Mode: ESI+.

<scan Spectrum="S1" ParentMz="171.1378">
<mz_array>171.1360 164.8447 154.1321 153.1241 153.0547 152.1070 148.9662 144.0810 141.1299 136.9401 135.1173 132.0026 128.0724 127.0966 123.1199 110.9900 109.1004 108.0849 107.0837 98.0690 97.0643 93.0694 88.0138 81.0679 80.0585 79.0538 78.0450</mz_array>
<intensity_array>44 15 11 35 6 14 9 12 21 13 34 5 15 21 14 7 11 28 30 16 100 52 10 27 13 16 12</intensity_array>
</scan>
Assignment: Ion formula C10H19O2+; adduct and structure open. Another ion of the same compound would help confirm this. Observed at 1.5 min.

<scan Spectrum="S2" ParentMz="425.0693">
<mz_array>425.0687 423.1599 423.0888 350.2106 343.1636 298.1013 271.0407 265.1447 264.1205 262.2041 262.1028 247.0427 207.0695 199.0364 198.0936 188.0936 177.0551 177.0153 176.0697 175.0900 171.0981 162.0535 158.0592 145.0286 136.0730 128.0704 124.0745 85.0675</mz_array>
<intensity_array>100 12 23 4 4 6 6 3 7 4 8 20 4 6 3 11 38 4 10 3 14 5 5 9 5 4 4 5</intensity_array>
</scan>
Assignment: Small ions: 128.0704 C6H10NO2+. Observed at 1.6 min.

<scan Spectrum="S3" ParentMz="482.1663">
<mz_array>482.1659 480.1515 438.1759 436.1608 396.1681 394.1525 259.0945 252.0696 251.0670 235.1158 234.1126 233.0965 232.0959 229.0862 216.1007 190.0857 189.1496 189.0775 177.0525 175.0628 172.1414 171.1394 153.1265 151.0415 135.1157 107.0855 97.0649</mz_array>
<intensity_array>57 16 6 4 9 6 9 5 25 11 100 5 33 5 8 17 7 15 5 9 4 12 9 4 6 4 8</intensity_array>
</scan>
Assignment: Small ions: 97.0649 C6H9O+. Observed at 1.6 min.

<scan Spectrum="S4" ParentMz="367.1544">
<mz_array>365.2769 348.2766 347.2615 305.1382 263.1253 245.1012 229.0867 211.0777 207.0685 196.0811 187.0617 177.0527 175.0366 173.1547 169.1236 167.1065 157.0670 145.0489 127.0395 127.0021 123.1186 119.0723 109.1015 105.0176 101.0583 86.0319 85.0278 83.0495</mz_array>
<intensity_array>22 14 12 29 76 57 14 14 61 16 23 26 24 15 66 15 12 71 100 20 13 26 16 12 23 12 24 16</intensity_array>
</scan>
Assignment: Small ions: 167.1065 C10H15O2+, 127.0021 C5H3O4+, 109.1015 C8H13+, 105.0176 C3H5O4+, 85.0278 C4H5O2+, 83.0495 C5H7O+. Observed at 1.7 min.

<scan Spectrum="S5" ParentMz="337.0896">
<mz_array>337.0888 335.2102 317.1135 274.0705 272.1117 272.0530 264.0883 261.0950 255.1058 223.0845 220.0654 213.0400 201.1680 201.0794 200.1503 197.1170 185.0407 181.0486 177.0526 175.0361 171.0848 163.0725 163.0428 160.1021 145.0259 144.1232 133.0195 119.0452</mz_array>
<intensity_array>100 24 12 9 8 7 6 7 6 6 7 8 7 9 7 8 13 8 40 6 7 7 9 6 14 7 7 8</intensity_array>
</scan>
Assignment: Ion formula probably C14H18NaO8+. Observed at 1.9 min.

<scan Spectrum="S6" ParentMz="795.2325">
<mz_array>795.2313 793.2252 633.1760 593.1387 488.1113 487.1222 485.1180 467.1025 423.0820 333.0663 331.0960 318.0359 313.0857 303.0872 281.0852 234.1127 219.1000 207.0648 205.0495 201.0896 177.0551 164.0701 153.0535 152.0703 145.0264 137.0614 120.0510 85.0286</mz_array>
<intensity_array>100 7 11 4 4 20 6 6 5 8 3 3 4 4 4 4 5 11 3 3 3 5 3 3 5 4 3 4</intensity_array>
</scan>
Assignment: Ion formula probably C34H44NaO20+. Estimated probability 0.82. Observed at 2.2 min.
Annotated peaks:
85.0286: C4H5O2+
145.0264: C7H6NaO2+
153.0535: C8H9O3+
177.0551: C10H9O3+
205.0495: C11H9O4+
207.0648: C11H11O4+
281.0852: C10H17O9+
313.0857: C21H13O3+
318.0359: C15H10O8+•
331.0960: C21H15O4+
467.1025: C17H23O15+
487.1222: C24H23O11+
488.1113: C18H25NaO14+•
633.1760: C28H34NaO15+
795.2313: C34H44NaO20+ precursor

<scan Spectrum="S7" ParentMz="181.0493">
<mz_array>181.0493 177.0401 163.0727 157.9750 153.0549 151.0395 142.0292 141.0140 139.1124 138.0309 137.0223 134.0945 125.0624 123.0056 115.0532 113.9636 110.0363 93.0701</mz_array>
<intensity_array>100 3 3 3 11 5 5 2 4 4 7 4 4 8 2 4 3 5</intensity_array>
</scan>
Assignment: Ion C9H9O4+, likely [M+H]+ of C9H8O4; structure open. Observed at 2.3 min.

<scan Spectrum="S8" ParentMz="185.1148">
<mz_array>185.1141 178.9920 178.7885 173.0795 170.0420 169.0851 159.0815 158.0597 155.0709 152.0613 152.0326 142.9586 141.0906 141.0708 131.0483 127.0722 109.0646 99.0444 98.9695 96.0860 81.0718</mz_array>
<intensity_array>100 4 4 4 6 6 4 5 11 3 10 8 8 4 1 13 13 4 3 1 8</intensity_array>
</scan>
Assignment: Small ions: 141.0906 C8H13O2+, 109.0646 C7H9O+. Observed at 2.5 min.

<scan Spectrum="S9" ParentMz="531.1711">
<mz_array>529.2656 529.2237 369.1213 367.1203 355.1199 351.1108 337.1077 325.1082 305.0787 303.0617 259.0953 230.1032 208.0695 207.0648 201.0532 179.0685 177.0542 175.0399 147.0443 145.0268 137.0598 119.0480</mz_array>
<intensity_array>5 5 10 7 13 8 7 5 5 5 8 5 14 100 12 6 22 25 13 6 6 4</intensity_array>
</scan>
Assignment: Ion C23H31O14+, likely [M+H]+ of C23H30O14; structure open. Estimated probability 0.79. Observed at 2.7 min.
Annotated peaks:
119.0480: C8H7O+
137.0598: C8H9O2+
147.0443: C9H7O2+
177.0542: C10H9O3+
207.0648: C11H11O4+
259.0953: C15H15O4+
337.1077: C20H17O5+

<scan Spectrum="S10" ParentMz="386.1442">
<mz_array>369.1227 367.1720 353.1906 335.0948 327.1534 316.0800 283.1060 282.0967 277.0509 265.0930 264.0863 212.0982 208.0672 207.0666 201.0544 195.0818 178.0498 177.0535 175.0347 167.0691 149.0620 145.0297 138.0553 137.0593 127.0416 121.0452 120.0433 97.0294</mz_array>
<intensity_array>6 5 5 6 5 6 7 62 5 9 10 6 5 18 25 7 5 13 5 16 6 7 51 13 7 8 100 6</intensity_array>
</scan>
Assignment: Ion C17H24NO9+, likely [M+H]+ of C17H23NO9; structure open. A better scan would help confirm this. Estimated probability 0.81. Observed at 2.7 min.
Annotated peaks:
120.0433: C7H6NO+
137.0593: C8H9O2+
138.0553: C7H8NO2+
167.0691: C9H11O3+
177.0535: C10H9O3+
178.0498: C9H8NO3+
201.0544: C12H9O3+
207.0666: C14H9NO+•
264.0863: C13H14NO5+
282.0967: C13H16NO6+
316.0800: C16H14NO6+ loss of CH10O3

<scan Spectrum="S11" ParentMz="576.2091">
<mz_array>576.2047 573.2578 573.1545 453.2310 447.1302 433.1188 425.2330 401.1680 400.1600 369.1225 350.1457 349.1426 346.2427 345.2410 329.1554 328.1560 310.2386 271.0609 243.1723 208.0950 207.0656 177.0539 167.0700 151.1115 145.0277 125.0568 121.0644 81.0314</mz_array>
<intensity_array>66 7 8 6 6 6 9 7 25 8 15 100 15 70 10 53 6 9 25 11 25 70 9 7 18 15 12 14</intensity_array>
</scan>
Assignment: Ion formula probably C28H34NO12+. A better scan would help confirm this. Estimated probability 0.74. Observed at 3.1 min.
Annotated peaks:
121.0644: C8H9O+
145.0277: C9H5O2+
151.1115: C10H15O+
167.0700: C9H11O3+
177.0539: C10H9O3+
207.0656: C11H11O4+
349.1426: C22H21O4+
400.1600: C18H26NO9+
425.2330: C26H33O5+
576.2047: C28H34NO12+ precursor

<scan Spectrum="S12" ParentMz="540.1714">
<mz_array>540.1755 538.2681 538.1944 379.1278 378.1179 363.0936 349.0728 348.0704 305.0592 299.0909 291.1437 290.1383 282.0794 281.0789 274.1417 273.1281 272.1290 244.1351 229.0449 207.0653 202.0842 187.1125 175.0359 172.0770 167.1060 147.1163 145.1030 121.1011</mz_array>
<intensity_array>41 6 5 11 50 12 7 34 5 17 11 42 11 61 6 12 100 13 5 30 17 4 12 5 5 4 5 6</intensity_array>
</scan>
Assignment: Precursor loses C6H10O5 to 378.1179. Small ions: 121.1011 C9H13+. Observed at 3.2 min.

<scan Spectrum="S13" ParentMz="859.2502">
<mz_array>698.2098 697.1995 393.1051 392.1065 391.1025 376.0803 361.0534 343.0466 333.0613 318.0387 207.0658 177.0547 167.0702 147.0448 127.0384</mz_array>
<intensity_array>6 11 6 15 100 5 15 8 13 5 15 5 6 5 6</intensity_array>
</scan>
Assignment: Ion C37H47O23+, likely [M+H]+ of C37H46O23; structure open. Estimated probability 0.88. Observed at 3.3 min.
Annotated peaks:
127.0384: C6H7O3+
167.0702: C9H11O3+
177.0547: C10H9O3+
207.0658: C11H11O4+
361.0534: C17H13O9+
391.1025: C19H19O9+

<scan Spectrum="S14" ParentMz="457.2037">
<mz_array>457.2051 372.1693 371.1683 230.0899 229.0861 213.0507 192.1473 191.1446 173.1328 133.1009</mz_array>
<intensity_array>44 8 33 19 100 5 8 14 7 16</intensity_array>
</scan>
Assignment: Small ions: 173.1328 C13H17+, 133.1009 C10H13+. Observed at 3.4 min.

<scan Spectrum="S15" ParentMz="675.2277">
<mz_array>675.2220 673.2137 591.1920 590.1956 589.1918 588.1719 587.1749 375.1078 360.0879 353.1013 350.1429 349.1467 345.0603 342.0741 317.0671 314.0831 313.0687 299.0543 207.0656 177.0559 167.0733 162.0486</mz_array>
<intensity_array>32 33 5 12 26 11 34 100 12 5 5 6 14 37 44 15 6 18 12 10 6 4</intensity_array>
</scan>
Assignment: Ion formula probably C33H39O15+. Estimated probability 0.65. Observed at 3.4 min.
Annotated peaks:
207.0656: C11H11O4+
299.0543: C16H11O6+
342.0741: C18H14O7+•
345.0603: C17H13O8+
353.1013: C20H17O6+
375.1078: C19H19O8+
587.1749: C29H31O13+ loss of C4H8O2
589.1918: C29H33O13+ loss of C4H6O2
675.2220: C33H39O15+ precursor

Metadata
Source: Citrus sinensis
Instrument: maXis 4G
Preparation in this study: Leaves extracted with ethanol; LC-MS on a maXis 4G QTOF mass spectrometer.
Material: leaf
Extract: ethanol
Method: maXis 4G LC-MS
Project: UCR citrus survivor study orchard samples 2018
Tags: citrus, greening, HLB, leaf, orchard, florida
